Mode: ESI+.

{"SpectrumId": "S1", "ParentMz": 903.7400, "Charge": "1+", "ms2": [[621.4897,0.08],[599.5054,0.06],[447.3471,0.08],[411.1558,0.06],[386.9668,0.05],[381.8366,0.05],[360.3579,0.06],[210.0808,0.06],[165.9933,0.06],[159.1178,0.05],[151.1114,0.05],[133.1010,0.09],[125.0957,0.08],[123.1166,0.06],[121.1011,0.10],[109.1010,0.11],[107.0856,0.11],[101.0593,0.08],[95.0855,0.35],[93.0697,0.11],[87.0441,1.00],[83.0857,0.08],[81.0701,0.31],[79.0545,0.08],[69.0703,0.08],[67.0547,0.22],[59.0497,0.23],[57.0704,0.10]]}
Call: Tentative composition C57H100NaO6+. The call may need more than this one scan. Confidence 0.64. tR 7.5 min.
Peak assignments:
  57.0704 = C4H9+
  59.0497 = C3H7O+
  67.0547 = C5H7+
  69.0703 = C5H9+
  79.0545 = C6H7+
  81.0701 = C6H9+
  83.0857 = C6H11+
  87.0441 = C4H7O2+
  93.0697 = C7H9+
  95.0855 = C7H11+
  101.0593 = C5H9O2+
  107.0856 = C8H11+
  109.1010 = C8H13+
  123.1166 = C9H15+
  151.1114 = C10H15O+
  159.1178 = C12H15+
  599.5054 = C39H67O4+
  621.4897 = C41H65O4+

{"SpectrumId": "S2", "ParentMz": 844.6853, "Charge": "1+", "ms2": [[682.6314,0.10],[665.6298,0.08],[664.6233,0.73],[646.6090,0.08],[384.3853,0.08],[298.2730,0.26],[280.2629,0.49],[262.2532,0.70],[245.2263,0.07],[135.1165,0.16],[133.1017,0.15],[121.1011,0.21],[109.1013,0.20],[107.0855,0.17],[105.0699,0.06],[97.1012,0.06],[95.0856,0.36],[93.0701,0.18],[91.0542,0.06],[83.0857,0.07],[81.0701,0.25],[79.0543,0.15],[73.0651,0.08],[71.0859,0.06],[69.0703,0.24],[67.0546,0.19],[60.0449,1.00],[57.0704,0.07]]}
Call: A weak lead: HexCer 42:1;O4, C48H93NO10, [M+H]+. Confidence 0.62. tR 7.1 min.
Peak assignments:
  57.0704 = C4H9+
  60.0449 = C2H6NO+
  67.0546 = C5H7+
  69.0703 = C5H9+
  71.0859 = C5H11+
  73.0651 = C4H9O+
  79.0543 = C6H7+
  81.0701 = C6H9+
  83.0857 = C6H11+
  91.0542 = C7H7+
  93.0701 = C7H9+
  95.0856 = C7H11+
  97.1012 = C7H13+
  105.0699 = C8H9+
  107.0855 = C8H11+
  109.1013 = C8H13+
  135.1165 = C10H15+
  245.2263 = C18H29+
  262.2532 = C18H32N+
  280.2629 = C18H34NO+
  298.2730 = C18H36NO2+
  384.3853 = C24H50NO2+
  664.6233 = C42H82NO4+
  682.6314 = C42H84NO5+

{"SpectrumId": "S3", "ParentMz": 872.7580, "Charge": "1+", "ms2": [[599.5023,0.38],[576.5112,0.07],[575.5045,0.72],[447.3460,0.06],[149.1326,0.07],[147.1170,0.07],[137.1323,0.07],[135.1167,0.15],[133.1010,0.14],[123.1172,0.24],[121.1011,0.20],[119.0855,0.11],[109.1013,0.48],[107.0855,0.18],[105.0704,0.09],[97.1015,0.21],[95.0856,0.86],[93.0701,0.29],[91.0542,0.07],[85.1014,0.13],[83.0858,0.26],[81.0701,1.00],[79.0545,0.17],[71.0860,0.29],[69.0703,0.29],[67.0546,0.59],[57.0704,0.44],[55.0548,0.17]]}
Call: Tentative composition C55H100NO6+. The selected precursor is its M+2 isotope peak. Confidence 0.50. tR 7.3 min.

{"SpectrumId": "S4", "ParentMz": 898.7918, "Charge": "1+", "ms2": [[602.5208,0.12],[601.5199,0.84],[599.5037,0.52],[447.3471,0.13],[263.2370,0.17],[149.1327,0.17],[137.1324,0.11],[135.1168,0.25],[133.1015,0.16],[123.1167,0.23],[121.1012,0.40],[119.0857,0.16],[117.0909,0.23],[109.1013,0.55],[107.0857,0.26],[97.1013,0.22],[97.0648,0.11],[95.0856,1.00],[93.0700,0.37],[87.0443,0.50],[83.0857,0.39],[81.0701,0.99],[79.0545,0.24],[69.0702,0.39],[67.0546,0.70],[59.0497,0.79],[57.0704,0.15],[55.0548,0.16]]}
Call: Tentative composition C57H104NO6+. tR 7.3 min.
Peak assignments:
  55.0548 = C4H7+
  57.0704 = C4H9+
  59.0497 = C3H7O+
  67.0546 = C5H7+
  69.0702 = C5H9+
  79.0545 = C6H7+
  81.0701 = C6H9+
  83.0857 = C6H11+
  87.0443 = C4H7O2+
  93.0700 = C7H9+
  95.0856 = C7H11+
  97.0648 = C6H9O+
  97.1013 = C7H13+
  107.0857 = C8H11+
  109.1013 = C8H13+
  117.0909 = C6H13O2+
  119.0857 = C9H11+
  123.1167 = C9H15+
  135.1168 = C10H15+
  137.1324 = C10H17+
  149.1327 = C11H17+
  263.2370 = C18H31O+
  447.3471 = C28H47O4+
  599.5037 = C39H67O4+
  601.5199 = C39H69O4+

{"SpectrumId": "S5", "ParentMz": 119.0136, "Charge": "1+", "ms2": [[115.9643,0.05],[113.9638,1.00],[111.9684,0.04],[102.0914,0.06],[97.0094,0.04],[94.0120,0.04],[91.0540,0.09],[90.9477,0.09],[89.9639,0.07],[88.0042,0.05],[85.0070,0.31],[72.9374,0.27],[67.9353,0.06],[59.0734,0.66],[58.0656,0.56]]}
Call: Unknown. tR 7.8 min.

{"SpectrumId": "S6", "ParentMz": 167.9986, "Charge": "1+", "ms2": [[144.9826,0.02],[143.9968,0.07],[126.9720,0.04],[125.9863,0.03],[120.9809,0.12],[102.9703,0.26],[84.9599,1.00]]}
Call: Reads as inorganic or metal-containing ion. Confidence 0.80. tR 8.0 min.

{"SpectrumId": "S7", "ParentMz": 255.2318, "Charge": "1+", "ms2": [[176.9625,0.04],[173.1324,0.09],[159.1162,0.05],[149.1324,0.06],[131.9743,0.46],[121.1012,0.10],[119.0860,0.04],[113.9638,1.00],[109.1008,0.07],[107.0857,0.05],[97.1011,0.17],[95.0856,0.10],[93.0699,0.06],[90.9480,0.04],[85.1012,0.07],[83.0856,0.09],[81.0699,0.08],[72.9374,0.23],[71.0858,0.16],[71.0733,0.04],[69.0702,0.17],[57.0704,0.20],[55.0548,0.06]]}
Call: Ion formula C16H31O2+; adduct and structure open. Some main peaks are unassigned, so the spectrum may be mixed. tR 8.7 min.

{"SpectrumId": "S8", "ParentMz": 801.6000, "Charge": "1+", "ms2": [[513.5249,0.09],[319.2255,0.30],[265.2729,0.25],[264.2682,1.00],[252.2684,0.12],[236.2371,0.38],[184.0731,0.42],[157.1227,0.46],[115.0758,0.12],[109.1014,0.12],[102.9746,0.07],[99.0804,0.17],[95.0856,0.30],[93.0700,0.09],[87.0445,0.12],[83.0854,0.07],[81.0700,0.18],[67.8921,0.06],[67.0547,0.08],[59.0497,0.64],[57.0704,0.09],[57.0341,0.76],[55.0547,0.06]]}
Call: Small ions: 157.1227 C9H17O2+, 115.0758 C6H11O2+, 109.1014 C8H13+, 95.0856 C7H11+, 93.0700 C7H9+, 87.0445 C4H7O2+, 83.0854 C6H11+, 81.0700 C6H9+, 67.0547 C5H7+, 59.0497 C3H7O+, 57.0704 C4H9+, 57.0341 C3H5O+, 55.0547 C4H7+. tR 7.5 min.

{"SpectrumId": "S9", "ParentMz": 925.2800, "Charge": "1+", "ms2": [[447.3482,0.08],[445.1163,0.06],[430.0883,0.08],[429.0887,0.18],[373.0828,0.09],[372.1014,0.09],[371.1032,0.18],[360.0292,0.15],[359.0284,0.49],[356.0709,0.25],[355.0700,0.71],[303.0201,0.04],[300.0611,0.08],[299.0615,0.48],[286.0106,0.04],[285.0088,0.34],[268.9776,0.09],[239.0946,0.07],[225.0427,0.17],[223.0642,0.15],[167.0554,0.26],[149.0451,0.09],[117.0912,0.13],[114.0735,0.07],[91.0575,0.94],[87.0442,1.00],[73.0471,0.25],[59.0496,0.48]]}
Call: Reads as siloxane background ion. Confidence 0.95. tR 7.4 min.

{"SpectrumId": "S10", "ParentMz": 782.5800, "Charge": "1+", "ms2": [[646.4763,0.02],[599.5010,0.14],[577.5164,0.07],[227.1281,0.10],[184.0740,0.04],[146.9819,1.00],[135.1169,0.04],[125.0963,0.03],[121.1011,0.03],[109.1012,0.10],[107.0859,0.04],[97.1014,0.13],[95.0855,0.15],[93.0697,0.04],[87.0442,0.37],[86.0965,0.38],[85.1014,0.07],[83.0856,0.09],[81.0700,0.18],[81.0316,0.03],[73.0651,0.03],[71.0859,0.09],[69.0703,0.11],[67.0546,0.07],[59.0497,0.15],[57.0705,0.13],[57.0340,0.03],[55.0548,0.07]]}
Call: Small ions: 109.1012 C8H13+, 97.1014 C7H13+, 95.0855 C7H11+, 87.0442 C4H7O2+, 86.0965 C5H12N+, 85.1014 C6H13+, 83.0856 C6H11+, 81.0700 C6H9+, 71.0859 C5H11+, 69.0703 C5H9+, 67.0546 C5H7+, 59.0497 C3H7O+, 57.0705 C4H9+, 55.0548 C4H7+. tR 7.6 min.

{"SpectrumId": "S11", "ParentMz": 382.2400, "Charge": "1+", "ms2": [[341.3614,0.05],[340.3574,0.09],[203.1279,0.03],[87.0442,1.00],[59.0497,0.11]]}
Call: Candidate ion formulas, none certain: C21H36NO3S+ 0.33. Small ions: 87.0442 C4H7O2+, 59.0497 C3H7O+. tR 6.7 min.

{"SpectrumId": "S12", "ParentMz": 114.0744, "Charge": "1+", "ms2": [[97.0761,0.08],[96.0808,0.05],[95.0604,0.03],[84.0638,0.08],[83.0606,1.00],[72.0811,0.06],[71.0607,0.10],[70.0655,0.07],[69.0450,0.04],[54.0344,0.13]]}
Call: Ion formula C5H9N2O+; adduct and structure open. The selected precursor is its M+1 isotope peak. Confidence 0.98. tR 7.5 min.

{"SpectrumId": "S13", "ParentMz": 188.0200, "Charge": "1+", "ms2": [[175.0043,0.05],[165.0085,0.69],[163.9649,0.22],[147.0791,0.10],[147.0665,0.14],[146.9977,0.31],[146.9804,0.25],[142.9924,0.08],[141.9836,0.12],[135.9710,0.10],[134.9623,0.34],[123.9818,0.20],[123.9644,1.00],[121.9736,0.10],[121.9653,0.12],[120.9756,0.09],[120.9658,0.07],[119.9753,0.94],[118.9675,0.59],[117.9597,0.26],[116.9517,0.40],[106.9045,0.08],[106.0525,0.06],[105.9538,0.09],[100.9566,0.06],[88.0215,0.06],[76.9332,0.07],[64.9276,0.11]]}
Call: Reads as inorganic or metal-containing ion. Confidence 0.80. tR 7.1 min.

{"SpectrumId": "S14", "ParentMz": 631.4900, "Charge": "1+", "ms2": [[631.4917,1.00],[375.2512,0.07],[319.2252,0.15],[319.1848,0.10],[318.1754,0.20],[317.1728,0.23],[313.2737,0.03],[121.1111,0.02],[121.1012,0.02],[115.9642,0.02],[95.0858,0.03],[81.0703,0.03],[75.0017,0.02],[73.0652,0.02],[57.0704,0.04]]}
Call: Tentative composition C37H68NaO6+. tR 7.0 min.
Peak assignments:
  57.0704 = C4H9+
  73.0652 = C4H9O+
  81.0703 = C6H9+
  95.0858 = C7H11+
  313.2737 = C19H37O3+
  317.1728 = C17H26NaO4+
  319.2252 = C18H32NaO3+
  375.2512 = C21H36NaO4+
  631.4917 = precursor

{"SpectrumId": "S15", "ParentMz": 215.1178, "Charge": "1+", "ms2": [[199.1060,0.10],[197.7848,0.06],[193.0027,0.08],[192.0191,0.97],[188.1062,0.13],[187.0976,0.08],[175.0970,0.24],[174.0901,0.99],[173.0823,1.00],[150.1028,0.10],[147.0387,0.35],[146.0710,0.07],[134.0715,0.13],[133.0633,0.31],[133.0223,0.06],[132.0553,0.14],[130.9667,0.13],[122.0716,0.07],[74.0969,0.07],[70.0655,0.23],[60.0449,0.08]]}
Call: Precursor loses HCN to 188.1062. Small ions: 146.0710 C8H8N3+, 74.0969 C4H12N+, 70.0655 C4H8N+, 60.0449 C2H6NO+. tR 7.6 min.

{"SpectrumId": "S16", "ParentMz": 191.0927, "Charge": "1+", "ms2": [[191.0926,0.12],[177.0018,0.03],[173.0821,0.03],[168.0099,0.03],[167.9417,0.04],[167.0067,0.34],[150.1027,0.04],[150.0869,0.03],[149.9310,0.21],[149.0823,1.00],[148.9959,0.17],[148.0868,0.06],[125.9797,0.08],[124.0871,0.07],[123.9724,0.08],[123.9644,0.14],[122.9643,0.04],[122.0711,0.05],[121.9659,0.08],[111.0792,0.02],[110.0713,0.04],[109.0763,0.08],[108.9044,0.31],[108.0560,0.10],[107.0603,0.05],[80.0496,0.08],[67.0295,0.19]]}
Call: C9H11N4O+; most likely C9H10N4O as [M+H]+. No structure assigned. Confidence 0.83. tR 7.6 min.
Peak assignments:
  67.0295 = C3H3N2+
  80.0496 = C5H6N+
  107.0603 = C6H7N2+ loss of C3H4N2O
  108.0560 = C5H6N3+ loss of C4H5NO
  109.0763 = C6H9N2+ loss of C3H2N2O
  110.0713 = C5H8N3+ loss of C4H3NO
  122.0711 = C6H8N3+ loss of C3H3NO
  124.0871 = C6H10N3+ loss of C3HNO
  148.0868 = C8H10N3+ loss of HNCO
  149.0823 = C7H9N4+ loss of C2H2O
  191.0926 = precursor

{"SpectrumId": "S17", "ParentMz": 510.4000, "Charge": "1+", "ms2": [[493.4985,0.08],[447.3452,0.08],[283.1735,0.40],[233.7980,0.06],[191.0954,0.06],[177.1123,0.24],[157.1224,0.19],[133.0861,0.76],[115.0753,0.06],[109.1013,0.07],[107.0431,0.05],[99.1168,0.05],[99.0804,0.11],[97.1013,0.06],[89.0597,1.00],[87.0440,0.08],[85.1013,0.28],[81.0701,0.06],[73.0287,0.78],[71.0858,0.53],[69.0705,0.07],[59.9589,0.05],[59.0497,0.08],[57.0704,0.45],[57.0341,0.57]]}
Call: C26H56NO8+; most likely C26H52O8 as [M+NH4]+. No structure assigned. A better scan would help confirm this. Confidence 0.82. tR 7.6 min.
Peak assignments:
  57.0341 = C3H5O+
  57.0704 = C4H9+
  59.0497 = C3H7O+
  69.0705 = C5H9+
  71.0858 = C5H11+
  73.0287 = C3H5O2+
  81.0701 = C6H9+
  85.1013 = C6H13+
  87.0440 = C4H7O2+
  89.0597 = C4H9O2+
  97.1013 = C7H13+
  99.0804 = C6H11O+
  99.1168 = C7H15+
  109.1013 = C8H13+
  115.0753 = C6H11O2+
  157.1224 = C9H17O2+
  177.1123 = C8H17O4+
Chance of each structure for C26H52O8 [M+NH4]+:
  CCCCCCCCCCCCCC(=O)OCCOCCOCCOCCOCCOCCO: 0.25
  none of these: 0.75

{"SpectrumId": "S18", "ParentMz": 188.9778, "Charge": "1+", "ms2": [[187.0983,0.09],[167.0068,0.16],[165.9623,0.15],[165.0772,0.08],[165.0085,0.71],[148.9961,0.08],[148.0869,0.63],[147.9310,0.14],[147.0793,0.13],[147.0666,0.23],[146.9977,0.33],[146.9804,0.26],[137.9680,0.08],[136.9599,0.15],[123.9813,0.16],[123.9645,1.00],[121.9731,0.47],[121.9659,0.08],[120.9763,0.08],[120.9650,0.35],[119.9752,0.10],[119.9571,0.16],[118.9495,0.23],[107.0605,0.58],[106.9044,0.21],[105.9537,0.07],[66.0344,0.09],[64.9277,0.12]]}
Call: Reads as inorganic or metal-containing ion. Confidence 0.80. tR 7.0 min.

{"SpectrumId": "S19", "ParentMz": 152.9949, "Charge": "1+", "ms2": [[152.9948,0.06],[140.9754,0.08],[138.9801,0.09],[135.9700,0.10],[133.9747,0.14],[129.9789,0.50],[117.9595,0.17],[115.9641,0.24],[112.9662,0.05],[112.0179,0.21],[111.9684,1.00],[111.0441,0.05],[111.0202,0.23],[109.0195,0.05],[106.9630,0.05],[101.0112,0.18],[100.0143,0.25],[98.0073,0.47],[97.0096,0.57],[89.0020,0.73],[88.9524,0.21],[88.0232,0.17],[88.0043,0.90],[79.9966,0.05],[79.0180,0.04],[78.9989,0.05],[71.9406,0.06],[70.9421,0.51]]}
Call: Reads as inorganic or metal-containing ion. A better scan would help confirm this. Confidence 0.78. tR 7.8 min.

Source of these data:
Organism or sample type: Homo sapiens
MS platform: Q Exactive
Run details: material: nasal cavity; extract: ethanol-water (9:1); clinical group: healthy; method: C18 positive ESI, Q Exactive
Dataset: Amerindians UrbanizationGradient
